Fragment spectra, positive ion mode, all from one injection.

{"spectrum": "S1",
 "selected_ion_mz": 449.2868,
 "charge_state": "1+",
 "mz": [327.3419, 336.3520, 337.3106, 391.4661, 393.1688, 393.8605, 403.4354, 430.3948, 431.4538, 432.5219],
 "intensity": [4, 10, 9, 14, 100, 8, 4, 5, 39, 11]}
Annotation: The ion is C24H42NaO6+. This ion alone may not settle the call. tR 15.2 min.

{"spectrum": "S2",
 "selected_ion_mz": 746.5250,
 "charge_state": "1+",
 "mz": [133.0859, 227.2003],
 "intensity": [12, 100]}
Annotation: [M+NH4]+ of C36H72O14; a weak lead is CCCCCCCCCCCC(=O)OCCOCCOCCOCCOCCOCCOCCOCCOCCOCCOCCOCCO or something close to it. Likely class: Fatty Acyls. (p = 0.51). tR 15.1 min.
Structure candidates for C36H72O14 [M+NH4]+, most likely first: CCCCCCCCCCCC(=O)OCCOCCOCCOCCOCCOCCOCCOCCOCCOCCOCCOCCO: 0.51 | something else: 0.49
Peak formulas, by exact mass: 133.0859 C6H13O3+ | 227.2003 C14H27O2+

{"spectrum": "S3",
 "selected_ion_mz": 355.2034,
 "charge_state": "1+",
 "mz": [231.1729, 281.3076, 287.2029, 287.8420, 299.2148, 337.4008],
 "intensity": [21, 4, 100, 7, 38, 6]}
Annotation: Candidate ion formulas, none certain: C18H31N2O3S+, score 0.36. tR 15.1 min.

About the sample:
Organism: Homo sapiens
Mass spectrometer: LTQ Orbitrap Velos
Study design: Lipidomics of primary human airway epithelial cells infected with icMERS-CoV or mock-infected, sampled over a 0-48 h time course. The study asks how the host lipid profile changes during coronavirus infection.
Sample: material: primary human airway epithelial cells; treatment: mock infection; time: 24 h; method: lipidomics LC-MS/MS positive mode, HSS T3 column, LTQ Orbitrap Velos
Project: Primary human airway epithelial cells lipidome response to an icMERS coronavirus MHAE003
